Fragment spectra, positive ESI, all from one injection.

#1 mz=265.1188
{93.0702 <100%> [C7H9+ loss of C6H8N2O4]  247.1328 <93%>  99.0444 <93%> [C5H7O2+ loss of C8H10N2O2]  119.0854 <63%> [C9H11+ loss of C4H6N2O4]  81.0705 <62%> [C6H9+ loss of C7H8N2O4]  135.0804 <58%> [C9H11O+ loss of C4H6N2O3]  121.1014 <55%> [C9H13+ loss of C4H4N2O4]  109.0652 <54%> [C7H9O+ loss of C6H8N2O3]  159.1169 <53%> [C12H15+ loss of CH2N2O4]  205.1224 <52%>}
Interpretation: [M+H]+ of C13H16N2O4, probably Phenylacetylglutamine, NC(=O)CCC(NC(=O)Cc1ccccc1)C(=O)O. Likely class: Carboxylic acids and derivatives. This scan alone may not settle the call. (p = 0.73). It comes off at 5.0 min.
Chance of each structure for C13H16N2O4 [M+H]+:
73% Phenylacetylglutamine, NC(=O)CCC(NC(=O)Cc1ccccc1)C(=O)O
27% none of these

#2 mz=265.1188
{247.1332 <100%>  93.0704 <96%> [C7H9+ loss of C6H8N2O4]  81.0703 <77%> [C6H9+ loss of C7H8N2O4]  205.1225 <76%>  99.0444 <73%> [C5H7O2+ loss of C8H10N2O2]  119.0862 <65%> [C9H11+ loss of C4H6N2O4]  95.0496 <61%> [C6H7O+ loss of C7H10N2O3]  107.0857 <61%> [C8H11+ loss of C5H6N2O4]  207.1010 <58%> [C12H15O3+ loss of CH2N2O]  135.0805 <56%> [C9H11O+ loss of C4H6N2O3]}
Interpretation: The ion is C13H17N2O4+. Likely class: Carboxylic acids and derivatives. This scan alone may not settle the call. (p = 0.98). It comes off at 5.0 min.

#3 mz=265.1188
{93.0704 <100%> [C7H9+ loss of C6H8N2O4]  247.1330 <88%>  99.0444 <83%> [C5H7O2+ loss of C8H10N2O2]  205.1230 <82%>  95.0496 <71%> [C6H7O+ loss of C7H10N2O3]  95.0859 <68%> [C7H11+ loss of C6H6N2O4]  81.0705 <66%> [C6H9+ loss of C7H8N2O4]  71.0496 <65%> [C4H7O+ loss of C9H10N2O3]  105.0699 <63%> [C8H9+ loss of C5H8N2O4]  135.0805 <55%> [C9H11O+ loss of C4H6N2O3]}
Interpretation: [M+H]+ of C13H16N2O4, probably Phenylacetylglutamine, NC(=O)CCC(NC(=O)Cc1ccccc1)C(=O)O. Likely class: Carboxylic acids and derivatives. This scan alone may not settle the call. (p = 0.73). It comes off at 4.9 min.
Chance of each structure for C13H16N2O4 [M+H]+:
73% Phenylacetylglutamine, NC(=O)CCC(NC(=O)Cc1ccccc1)C(=O)O
3% 2-amino-5-oxo-5-[(2-phenylacetyl)amino]pentanoic acid, NC(CCC(=O)NC(=O)Cc1ccccc1)C(=O)O
24% none of these

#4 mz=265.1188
{93.0702 <100%> [C7H9+ loss of C6H8N2O4]  99.0445 <97%> [C5H7O2+ loss of C8H10N2O2]  247.1326 <96%>  81.0704 <83%> [C6H9+ loss of C7H8N2O4]  119.0856 <77%> [C9H11+ loss of C4H6N2O4]  95.0858 <75%> [C7H11+ loss of C6H6N2O4]  107.0859 <72%> [C8H11+ loss of C5H6N2O4]  95.0498 <66%> [C6H7O+ loss of C7H10N2O3]  205.1228 <59%>  159.1169 <56%> [C12H15+ loss of CH2N2O4]}
Interpretation: [M+H]+ of C13H16N2O4, probably Phenylacetylglutamine, NC(=O)CCC(NC(=O)Cc1ccccc1)C(=O)O. Likely class: Carboxylic acids and derivatives. This scan alone may not settle the call. (p = 0.73). It comes off at 5.0 min.
Chance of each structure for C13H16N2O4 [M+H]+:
73% Phenylacetylglutamine, NC(=O)CCC(NC(=O)Cc1ccccc1)C(=O)O
27% none of these

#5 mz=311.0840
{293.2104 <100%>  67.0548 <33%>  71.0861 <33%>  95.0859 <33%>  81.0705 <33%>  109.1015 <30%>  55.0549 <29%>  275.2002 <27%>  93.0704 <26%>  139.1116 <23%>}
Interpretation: Small ions: 109.1015 C8H13+, 95.0859 C7H11+, 93.0704 C7H9+, 81.0705 C6H9+, 71.0861 C5H11+, 67.0548 C5H7+, 55.0549 C4H7+. Formula: undetermined. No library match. It comes off at 4.9 min.

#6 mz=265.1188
{99.0445 <100%> [C5H7O2+ loss of C8H10N2O2]  93.0704 <90%> [C7H9+ loss of C6H8N2O4]  247.1318 <82%>  205.1221 <63%>  105.0704 <56%> [C8H9+ loss of C5H8N2O4]  121.1011 <55%> [C9H13+ loss of C4H4N2O4]  81.0702 <54%> [C6H9+ loss of C7H8N2O4]  119.0859 <54%> [C9H11+ loss of C4H6N2O4]  71.0498 <50%> [C4H7O+ loss of C9H10N2O3]  95.0861 <50%> [C7H11+ loss of C6H6N2O4]}
Interpretation: [M+H]+ of C13H16N2O4, probably Phenylacetylglutamine, NC(=O)CCC(NC(=O)Cc1ccccc1)C(=O)O. Likely class: Carboxylic acids and derivatives. This scan alone may not settle the call. (p = 0.73). It comes off at 4.9 min.
Chance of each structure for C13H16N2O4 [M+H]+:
73% Phenylacetylglutamine, NC(=O)CCC(NC(=O)Cc1ccccc1)C(=O)O
3% 2-amino-5-oxo-5-[(2-phenylacetyl)amino]pentanoic acid, NC(CCC(=O)NC(=O)Cc1ccccc1)C(=O)O
24% none of these

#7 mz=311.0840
{293.2105 <100%>  95.0858 <43%> [C7H11+]  81.0703 <41%> [C6H9+]  275.1997 <39%>  67.0549 <36%> [C5H7+]  93.0703 <35%> [C7H9+]  107.0858 <33%> [C8H11+]  125.0961 <31%> [C8H13O+ loss of C4H2N4O3S]  55.0549 <27%> [C4H7+]  109.1013 <26%> [C8H13+]}
Interpretation: Best ion formula, uncertain: C12H15N4O4S+. This scan alone may not settle the call. (p = 0.63). It comes off at 4.9 min.
Chance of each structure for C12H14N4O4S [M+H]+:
24% Sulfadimethoxine, COc1cc(NS(=O)(=O)c2ccc(N)cc2)nc(OC)n1
5% Sulfadoxine, COc1ncnc(NS(=O)(=O)c2ccc(N)cc2)c1OC
71% none of these

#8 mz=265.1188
{99.0445 <100%> [C5H7O2+ loss of C8H10N2O2]  93.0702 <94%> [C7H9+ loss of C6H8N2O4]  247.1327 <94%>  205.1221 <92%>  95.0494 <88%> [C6H7O+ loss of C7H10N2O3]  95.0860 <79%> [C7H11+ loss of C6H6N2O4]  105.0703 <76%> [C8H9+ loss of C5H8N2O4]  121.1015 <74%> [C9H13+ loss of C4H4N2O4]  81.0704 <72%> [C6H9+ loss of C7H8N2O4]  135.0807 <67%> [C9H11O+ loss of C4H6N2O3]}
Interpretation: [M+H]+ of C13H16N2O4, probably Phenylacetylglutamine, NC(=O)CCC(NC(=O)Cc1ccccc1)C(=O)O. Likely class: Carboxylic acids and derivatives. This scan alone may not settle the call. (p = 0.75). It comes off at 4.9 min.
Chance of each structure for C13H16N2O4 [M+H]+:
75% Phenylacetylglutamine, NC(=O)CCC(NC(=O)Cc1ccccc1)C(=O)O
25% none of these

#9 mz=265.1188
{93.0702 <100%> [C7H9+ loss of C6H8N2O4]  99.0444 <93%> [C5H7O2+ loss of C8H10N2O2]  247.1331 <84%>  109.0652 <73%> [C7H9O+ loss of C6H8N2O3]  95.0859 <70%> [C7H11+ loss of C6H6N2O4]  205.1226 <66%>  81.0705 <64%> [C6H9+ loss of C7H8N2O4]  107.0856 <58%> [C8H11+ loss of C5H6N2O4]  105.0701 <56%> [C8H9+ loss of C5H8N2O4]  95.0494 <56%> [C6H7O+ loss of C7H10N2O3]}
Interpretation: [M+H]+ of C13H16N2O4, probably Phenylacetylglutamine, NC(=O)CCC(NC(=O)Cc1ccccc1)C(=O)O. Likely class: Carboxylic acids and derivatives. This scan alone may not settle the call. (p = 0.75). It comes off at 4.8 min.
Chance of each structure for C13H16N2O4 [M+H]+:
75% Phenylacetylglutamine, NC(=O)CCC(NC(=O)Cc1ccccc1)C(=O)O
25% none of these

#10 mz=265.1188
{99.0444 <100%> [C5H7O2+ loss of C8H10N2O2]  93.0702 <95%> [C7H9+ loss of C6H8N2O4]  247.1323 <91%>  109.0649 <74%> [C7H9O+ loss of C6H8N2O3]  81.0705 <69%> [C6H9+ loss of C7H8N2O4]  95.0858 <66%> [C7H11+ loss of C6H6N2O4]  119.0857 <65%> [C9H11+ loss of C4H6N2O4]  135.0805 <61%> [C9H11O+ loss of C4H6N2O3]  105.0703 <60%> [C8H9+ loss of C5H8N2O4]  205.1223 <60%>}
Interpretation: [M+H]+ of C13H16N2O4, probably Phenylacetylglutamine, NC(=O)CCC(NC(=O)Cc1ccccc1)C(=O)O. Likely class: Carboxylic acids and derivatives. This scan alone may not settle the call. (p = 0.75). It comes off at 5.1 min.
Chance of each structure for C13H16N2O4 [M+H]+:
75% Phenylacetylglutamine, NC(=O)CCC(NC(=O)Cc1ccccc1)C(=O)O
25% none of these

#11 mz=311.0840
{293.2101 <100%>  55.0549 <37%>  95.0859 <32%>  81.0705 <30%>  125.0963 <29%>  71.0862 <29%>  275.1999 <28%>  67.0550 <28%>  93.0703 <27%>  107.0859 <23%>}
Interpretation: Small ions: 107.0859 C8H11+, 95.0859 C7H11+, 93.0703 C7H9+, 81.0705 C6H9+, 71.0862 C5H11+, 67.0550 C5H7+, 55.0549 C4H7+. Formula: undetermined. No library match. It comes off at 4.8 min.

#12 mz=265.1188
{93.0702 <100%> [C7H9+ loss of C6H8N2O4]  99.0444 <92%> [C5H7O2+ loss of C8H10N2O2]  247.1336 <86%>  81.0704 <86%> [C6H9+ loss of C7H8N2O4]  105.0700 <65%> [C8H9+ loss of C5H8N2O4]  107.0859 <65%> [C8H11+ loss of C5H6N2O4]  119.0858 <65%> [C9H11+ loss of C4H6N2O4]  95.0493 <63%> [C6H7O+ loss of C7H10N2O3]  109.0652 <58%> [C7H9O+ loss of C6H8N2O3]  123.0807 <56%> [C8H11O+ loss of C5H6N2O3]}
Interpretation: [M+H]+ of C13H16N2O4, probably Phenylacetylglutamine, NC(=O)CCC(NC(=O)Cc1ccccc1)C(=O)O. Likely class: Carboxylic acids and derivatives. This scan alone may not settle the call. (p = 0.74). It comes off at 5.1 min.
Chance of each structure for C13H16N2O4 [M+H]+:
74% Phenylacetylglutamine, NC(=O)CCC(NC(=O)Cc1ccccc1)C(=O)O
26% none of these

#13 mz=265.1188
{93.0703 <100%> [C7H9+ loss of C6H8N2O4]  99.0446 <84%> [C5H7O2+ loss of C8H10N2O2]  247.1328 <83%>  95.0861 <68%> [C7H11+ loss of C6H6N2O4]  105.0701 <67%> [C8H9+ loss of C5H8N2O4]  81.0704 <64%> [C6H9+ loss of C7H8N2O4]  109.0650 <59%> [C7H9O+ loss of C6H8N2O3]  95.0495 <58%> [C6H7O+ loss of C7H10N2O3]  205.1209 <56%>  85.0652 <52%> [C5H9O+ loss of C8H8N2O3]}
Interpretation: [M+H]+ of C13H16N2O4, probably Phenylacetylglutamine, NC(=O)CCC(NC(=O)Cc1ccccc1)C(=O)O. Likely class: Carboxylic acids and derivatives. This scan alone may not settle the call. (p = 0.75). It comes off at 4.9 min.
Chance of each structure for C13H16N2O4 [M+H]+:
75% Phenylacetylglutamine, NC(=O)CCC(NC(=O)Cc1ccccc1)C(=O)O
25% none of these

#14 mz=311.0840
{293.2101 <100%>  67.0549 <42%> [C5H7+]  95.0859 <42%> [C7H11+]  71.0861 <37%> [C5H11+]  151.1116 <32%> [C10H15O+ loss of C2N4O3S]  81.0704 <30%> [C6H9+]  93.0703 <29%> [C7H9+]  99.0809 <29%> [C6H11O+]  109.1015 <27%> [C8H13+]  275.2004 <26%>}
Interpretation: Best ion formula, uncertain: C12H15N4O4S+. This scan alone may not settle the call. (p = 0.68). It comes off at 4.9 min.

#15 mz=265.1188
{99.0444 <100%> [C5H7O2+ loss of C8H10N2O2]  93.0703 <88%> [C7H9+ loss of C6H8N2O4]  247.1331 <77%>  95.0859 <68%> [C7H11+ loss of C6H6N2O4]  81.0704 <59%> [C6H9+ loss of C7H8N2O4]  95.0495 <56%> [C6H7O+ loss of C7H10N2O3]  109.0652 <54%> [C7H9O+ loss of C6H8N2O3]  105.0703 <53%> [C8H9+ loss of C5H8N2O4]  107.0858 <52%> [C8H11+ loss of C5H6N2O4]  123.0808 <51%> [C8H11O+ loss of C5H6N2O3]}
Interpretation: [M+H]+ of C13H16N2O4, probably Phenylacetylglutamine, NC(=O)CCC(NC(=O)Cc1ccccc1)C(=O)O. Likely class: Carboxylic acids and derivatives. This scan alone may not settle the call. (p = 0.73). It comes off at 5.0 min.
Chance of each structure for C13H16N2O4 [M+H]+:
73% Phenylacetylglutamine, NC(=O)CCC(NC(=O)Cc1ccccc1)C(=O)O
27% none of these

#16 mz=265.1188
{99.0445 <100%> [C5H7O2+ loss of C8H10N2O2]  93.0704 <79%> [C7H9+ loss of C6H8N2O4]  247.1317 <71%>  95.0859 <58%> [C7H11+ loss of C6H6N2O4]  205.1228 <57%>  85.0652 <56%> [C5H9O+ loss of C8H8N2O3]  95.0496 <52%> [C6H7O+ loss of C7H10N2O3]  81.0705 <50%> [C6H9+ loss of C7H8N2O4]  119.0857 <48%> [C9H11+ loss of C4H6N2O4]  105.0704 <45%> [C8H9+ loss of C5H8N2O4]}
Interpretation: [M+H]+ of C13H16N2O4, probably Phenylacetylglutamine, NC(=O)CCC(NC(=O)Cc1ccccc1)C(=O)O. Likely class: Carboxylic acids and derivatives. This scan alone may not settle the call. (p = 0.73). It comes off at 5.0 min.
Chance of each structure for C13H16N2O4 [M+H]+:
73% Phenylacetylglutamine, NC(=O)CCC(NC(=O)Cc1ccccc1)C(=O)O
27% none of these

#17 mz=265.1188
{99.0444 <100%> [C5H7O2+ loss of C8H10N2O2]  93.0703 <96%> [C7H9+ loss of C6H8N2O4]  247.1326 <81%>  205.1224 <64%>  105.0702 <59%> [C8H9+ loss of C5H8N2O4]  135.0807 <58%> [C9H11O+ loss of C4H6N2O3]  85.0653 <56%> [C5H9O+ loss of C8H8N2O3]  81.0705 <53%> [C6H9+ loss of C7H8N2O4]  95.0497 <53%> [C6H7O+ loss of C7H10N2O3]  67.0550 <49%> [C5H7+ loss of C8H10N2O4]}
Interpretation: [M+H]+ of C13H16N2O4, probably Phenylacetylglutamine, NC(=O)CCC(NC(=O)Cc1ccccc1)C(=O)O. Likely class: Carboxylic acids and derivatives. This scan alone may not settle the call. (p = 0.73). It comes off at 4.9 min.
Chance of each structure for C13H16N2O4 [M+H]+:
73% Phenylacetylglutamine, NC(=O)CCC(NC(=O)Cc1ccccc1)C(=O)O
3% 2-amino-5-oxo-5-[(2-phenylacetyl)amino]pentanoic acid, NC(CCC(=O)NC(=O)Cc1ccccc1)C(=O)O
24% none of these

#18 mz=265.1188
{99.0444 <100%> [C5H7O2+ loss of C8H10N2O2]  93.0703 <84%> [C7H9+ loss of C6H8N2O4]  247.1325 <75%>  81.0702 <63%> [C6H9+ loss of C7H8N2O4]  205.1213 <62%>  109.0651 <57%> [C7H9O+ loss of C6H8N2O3]  67.0547 <56%> [C5H7+ loss of C8H10N2O4]  121.1013 <56%> [C9H13+ loss of C4H4N2O4]  85.0653 <53%> [C5H9O+ loss of C8H8N2O3]  95.0859 <52%> [C7H11+ loss of C6H6N2O4]}
Interpretation: [M+H]+ of C13H16N2O4, probably Phenylacetylglutamine, NC(=O)CCC(NC(=O)Cc1ccccc1)C(=O)O. Likely class: Carboxylic acids and derivatives. This scan alone may not settle the call. (p = 0.73). It comes off at 5.1 min.
Chance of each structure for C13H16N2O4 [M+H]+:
73% Phenylacetylglutamine, NC(=O)CCC(NC(=O)Cc1ccccc1)C(=O)O
27% none of these

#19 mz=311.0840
{293.2101 <100%>  93.0703 <46%> [C7H9+]  67.0549 <45%> [C5H7+]  81.0707 <44%> [C6H9+]  95.0859 <44%> [C7H11+]  275.1998 <41%>  125.0961 <38%> [C8H13O+ loss of C4H2N4O3S]  107.0858 <37%> [C8H11+]  109.1013 <36%> [C8H13+]  71.0862 <36%> [C5H11+]}
Interpretation: Best ion formula, uncertain: C12H15N4O4S+. This scan alone may not settle the call. (p = 0.62). It comes off at 4.9 min.
Chance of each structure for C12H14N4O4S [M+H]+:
24% Sulfadimethoxine, COc1cc(NS(=O)(=O)c2ccc(N)cc2)nc(OC)n1
5% Sulfadoxine, COc1ncnc(NS(=O)(=O)c2ccc(N)cc2)c1OC
71% none of these

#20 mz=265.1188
{99.0444 <100%> [C5H7O2+ loss of C8H10N2O2]  247.1331 <99%>  93.0702 <90%> [C7H9+ loss of C6H8N2O4]  81.0703 <77%> [C6H9+ loss of C7H8N2O4]  95.0498 <66%> [C6H7O+ loss of C7H10N2O3]  205.1217 <62%>  105.0702 <61%> [C8H9+ loss of C5H8N2O4]  107.0859 <60%> [C8H11+ loss of C5H6N2O4]  85.0653 <57%> [C5H9O+ loss of C8H8N2O3]  95.0858 <56%> [C7H11+ loss of C6H6N2O4]}
Interpretation: [M+H]+ of C13H16N2O4, probably Phenylacetylglutamine, NC(=O)CCC(NC(=O)Cc1ccccc1)C(=O)O. Likely class: Carboxylic acids and derivatives. This scan alone may not settle the call. (p = 0.73). It comes off at 4.9 min.
Chance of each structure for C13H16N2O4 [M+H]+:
73% Phenylacetylglutamine, NC(=O)CCC(NC(=O)Cc1ccccc1)C(=O)O
3% 2-amino-5-oxo-5-[(2-phenylacetyl)amino]pentanoic acid, NC(CCC(=O)NC(=O)Cc1ccccc1)C(=O)O
24% none of these

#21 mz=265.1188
{247.1324 <100%>  93.0701 <98%> [C7H9+ loss of C6H8N2O4]  99.0443 <90%> [C5H7O2+ loss of C8H10N2O2]  81.0705 <78%> [C6H9+ loss of C7H8N2O4]  205.1227 <74%>  95.0857 <70%> [C7H11+ loss of C6H6N2O4]  85.0651 <69%> [C5H9O+ loss of C8H8N2O3]  121.1015 <68%> [C9H13+ loss of C4H4N2O4]  95.0495 <67%> [C6H7O+ loss of C7H10N2O3]  135.0804 <66%> [C9H11O+ loss of C4H6N2O3]}
Interpretation: The ion is C13H17N2O4+. Likely class: Carboxylic acids and derivatives. This scan alone may not settle the call. (p = 0.98). It comes off at 4.9 min.

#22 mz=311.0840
{293.2104 <100%>  95.0860 <60%> [C7H11+]  67.0548 <51%> [C5H7+]  81.0705 <50%> [C6H9+]  93.0704 <42%> [C7H9+]  71.0863 <40%> [C5H11+]  275.2003 <36%>  109.1016 <35%> [C8H13+]  107.0858 <35%> [C8H11+]  99.0808 <33%> [C6H11O+]}
Interpretation: Best ion formula, uncertain: C12H15N4O4S+. This scan alone may not settle the call. (p = 0.71). It comes off at 4.9 min.

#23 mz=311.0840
{293.2106 <100%>  275.2002 <69%>  67.0549 <58%> [C5H7+]  95.0860 <57%> [C7H11+]  93.0702 <53%> [C7H9+]  81.0705 <49%> [C6H9+]  125.0963 <48%> [C8H13O+ loss of C4H2N4O3S]  107.0858 <48%> [C8H11+]  109.1016 <41%> [C8H13+]  155.1063 <34%> [C9H15O2+ loss of C3N4O2S]}
Interpretation: Best ion formula, uncertain: C12H15N4O4S+. This scan alone may not settle the call. (p = 0.64). It comes off at 4.9 min.

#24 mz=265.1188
{99.0444 <100%> [C5H7O2+ loss of C8H10N2O2]  247.1322 <85%>  81.0705 <84%> [C6H9+ loss of C7H8N2O4]  95.0860 <83%> [C7H11+ loss of C6H6N2O4]  93.0702 <81%> [C7H9+ loss of C6H8N2O4]  121.1013 <80%> [C9H13+ loss of C4H4N2O4]  205.1220 <79%>  95.0494 <69%> [C6H7O+ loss of C7H10N2O3]  135.0812 <66%> [C9H11O+ loss of C4H6N2O3]  85.0653 <65%> [C5H9O+ loss of C8H8N2O3]}
Interpretation: [M+H]+ of C13H16N2O4, probably Phenylacetylglutamine, NC(=O)CCC(NC(=O)Cc1ccccc1)C(=O)O. Likely class: Carboxylic acids and derivatives. This scan alone may not settle the call. (p = 0.75). It comes off at 4.9 min.
Chance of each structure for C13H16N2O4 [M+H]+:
75% Phenylacetylglutamine, NC(=O)CCC(NC(=O)Cc1ccccc1)C(=O)O
25% none of these

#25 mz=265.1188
{247.1320 <100%>  99.0445 <77%> [C5H7O2+ loss of C8H10N2O2]  93.0704 <75%> [C7H9+ loss of C6H8N2O4]  119.0857 <72%> [C9H11+ loss of C4H6N2O4]  205.1228 <68%>  123.0805 <56%> [C8H11O+ loss of C5H6N2O3]  109.0649 <55%> [C7H9O+ loss of C6H8N2O3]  100.0759 <53%> [C5H10NO+ loss of C8H7NO3]  95.0494 <51%> [C6H7O+ loss of C7H10N2O3]  81.0704 <49%> [C6H9+ loss of C7H8N2O4]}
Interpretation: The ion is C13H17N2O4+. Likely class: Carboxylic acids and derivatives. This scan alone may not settle the call. (p = 0.98). It comes off at 5.0 min.

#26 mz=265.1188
{99.0445 <100%> [C5H7O2+ loss of C8H10N2O2]  93.0702 <87%> [C7H9+ loss of C6H8N2O4]  81.0704 <80%> [C6H9+ loss of C7H8N2O4]  247.1329 <79%>  95.0497 <75%> [C6H7O+ loss of C7H10N2O3]  85.0652 <75%> [C5H9O+ loss of C8H8N2O3]  95.0858 <65%> [C7H11+ loss of C6H6N2O4]  67.0548 <62%> [C5H7+ loss of C8H10N2O4]  205.1216 <62%>  109.0651 <57%> [C7H9O+ loss of C6H8N2O3]}
Interpretation: [M+H]+ of C13H16N2O4, probably Phenylacetylglutamine, NC(=O)CCC(NC(=O)Cc1ccccc1)C(=O)O. Likely class: Carboxylic acids and derivatives. This scan alone may not settle the call. (p = 0.73). It comes off at 5.0 min.
Chance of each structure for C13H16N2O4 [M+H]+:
73% Phenylacetylglutamine, NC(=O)CCC(NC(=O)Cc1ccccc1)C(=O)O
27% none of these

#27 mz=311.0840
{293.2102 <100%>  81.0704 <51%> [C6H9+]  93.0704 <50%> [C7H9+]  275.1999 <48%>  67.0548 <48%> [C5H7+]  95.0860 <46%> [C7H11+]  55.0550 <43%> [C4H7+]  107.0860 <42%> [C8H11+]  125.0965 <42%> [C8H13O+ loss of C4H2N4O3S]  123.0804 <40%> [C8H11O+ loss of C4H4N4O3S]}
Interpretation: Best ion formula, uncertain: C12H15N4O4S+. This scan alone may not settle the call. (p = 0.69). It comes off at 4.9 min.

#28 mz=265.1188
{99.0446 <100%> [C5H7O2+ loss of C8H10N2O2]  93.0704 <79%> [C7H9+ loss of C6H8N2O4]  105.0701 <72%> [C8H9+ loss of C5H8N2O4]  95.0859 <69%> [C7H11+ loss of C6H6N2O4]  109.0655 <61%> [C7H9O+ loss of C6H8N2O3]  95.0497 <60%> [C6H7O+ loss of C7H10N2O3]  81.0706 <57%> [C6H9+ loss of C7H8N2O4]  247.1320 <55%>  67.0549 <54%> [C5H7+ loss of C8H10N2O4]  121.1015 <47%> [C9H13+ loss of C4H4N2O4]}
Interpretation: [M+H]+ of C13H16N2O4, probably Phenylacetylglutamine, NC(=O)CCC(NC(=O)Cc1ccccc1)C(=O)O. Likely class: Carboxylic acids and derivatives. This scan alone may not settle the call. (p = 0.75). It comes off at 5.0 min.
Chance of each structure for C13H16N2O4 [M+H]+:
75% Phenylacetylglutamine, NC(=O)CCC(NC(=O)Cc1ccccc1)C(=O)O
25% none of these

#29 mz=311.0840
{293.2104 <100%>  67.0549 <43%> [C5H7+]  81.0704 <39%> [C6H9+]  109.1015 <36%> [C8H13+]  95.0859 <35%> [C7H11+]  71.0862 <33%> [C5H11+]  93.0703 <33%> [C7H9+]  275.1998 <32%>  107.0857 <29%> [C8H11+]  125.0963 <25%> [C8H13O+ loss of C4H2N4O3S]}
Interpretation: Best ion formula, uncertain: C12H15N4O4S+. This scan alone may not settle the call. (p = 0.68). It comes off at 4.9 min.

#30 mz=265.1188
{99.0443 <100%> [C5H7O2+ loss of C8H10N2O2]  247.1324 <81%>  93.0702 <78%> [C7H9+ loss of C6H8N2O4]  95.0496 <61%> [C6H7O+ loss of C7H10N2O3]  81.0704 <56%> [C6H9+ loss of C7H8N2O4]  85.0655 <55%> [C5H9O+ loss of C8H8N2O3]  121.1013 <49%> [C9H13+ loss of C4H4N2O4]  95.0858 <48%> [C7H11+ loss of C6H6N2O4]  135.0805 <47%> [C9H11O+ loss of C4H6N2O3]  109.0650 <46%> [C7H9O+ loss of C6H8N2O3]}
Interpretation: [M+H]+ of C13H16N2O4, probably Phenylacetylglutamine, NC(=O)CCC(NC(=O)Cc1ccccc1)C(=O)O. Likely class: Carboxylic acids and derivatives. This scan alone may not settle the call. (p = 0.75). It comes off at 5.1 min.
Chance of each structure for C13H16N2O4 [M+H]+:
75% Phenylacetylglutamine, NC(=O)CCC(NC(=O)Cc1ccccc1)C(=O)O
25% none of these

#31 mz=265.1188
{99.0445 <100%> [C5H7O2+ loss of C8H10N2O2]  93.0703 <93%> [C7H9+ loss of C6H8N2O4]  121.1017 <84%> [C9H13+ loss of C4H4N2O4]  205.1219 <77%>  247.1326 <74%>  95.0859 <70%> [C7H11+ loss of C6H6N2O4]  81.0704 <70%> [C6H9+ loss of C7H8N2O4]  95.0496 <69%> [C6H7O+ loss of C7H10N2O3]  123.0805 <57%> [C8H11O+ loss of C5H6N2O3]  135.0805 <55%> [C9H11O+ loss of C4H6N2O3]}
Interpretation: [M+H]+ of C13H16N2O4, probably Phenylacetylglutamine, NC(=O)CCC(NC(=O)Cc1ccccc1)C(=O)O. Likely class: Carboxylic acids and derivatives. This scan alone may not settle the call. (p = 0.73). It comes off at 4.9 min.
Chance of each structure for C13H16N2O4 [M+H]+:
73% Phenylacetylglutamine, NC(=O)CCC(NC(=O)Cc1ccccc1)C(=O)O
27% none of these

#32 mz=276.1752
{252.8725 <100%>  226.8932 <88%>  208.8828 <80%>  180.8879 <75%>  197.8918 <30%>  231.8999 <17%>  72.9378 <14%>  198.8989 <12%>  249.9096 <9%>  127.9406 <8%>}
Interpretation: Best ion formula, uncertain: C20H22N+. Some main peaks are unassigned, so the spectrum may be mixed. It comes off at 4.9 min.

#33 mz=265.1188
{99.0444 <100%> [C5H7O2+ loss of C8H10N2O2]  247.1326 <99%>  93.0704 <94%> [C7H9+ loss of C6H8N2O4]  119.0857 <67%> [C9H11+ loss of C4H6N2O4]  95.0857 <67%> [C7H11+ loss of C6H6N2O4]  100.0761 <66%> [C5H10NO+ loss of C8H7NO3]  81.0704 <63%> [C6H9+ loss of C7H8N2O4]  135.0806 <59%> [C9H11O+ loss of C4H6N2O3]  95.0496 <58%> [C6H7O+ loss of C7H10N2O3]  205.1222 <58%>}
Interpretation: [M+H]+ of C13H16N2O4, probably Phenylacetylglutamine, NC(=O)CCC(NC(=O)Cc1ccccc1)C(=O)O. Likely class: Carboxylic acids and derivatives. This scan alone may not settle the call. (p = 0.75). It comes off at 5.0 min.
Chance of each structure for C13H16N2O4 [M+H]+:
75% Phenylacetylglutamine, NC(=O)CCC(NC(=O)Cc1ccccc1)C(=O)O
25% none of these

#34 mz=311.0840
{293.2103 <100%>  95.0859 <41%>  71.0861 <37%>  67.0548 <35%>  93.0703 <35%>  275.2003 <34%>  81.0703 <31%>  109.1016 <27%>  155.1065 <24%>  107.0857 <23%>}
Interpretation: Small ions: 109.1016 C8H13+, 107.0857 C8H11+, 95.0859 C7H11+, 93.0703 C7H9+, 81.0703 C6H9+, 71.0861 C5H11+, 67.0548 C5H7+. Formula: undetermined. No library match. It comes off at 4.9 min.

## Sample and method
Mass spectrometer: Q Exactive Plus
Run type: blank
Title: Swabbing Project Massive Documents data
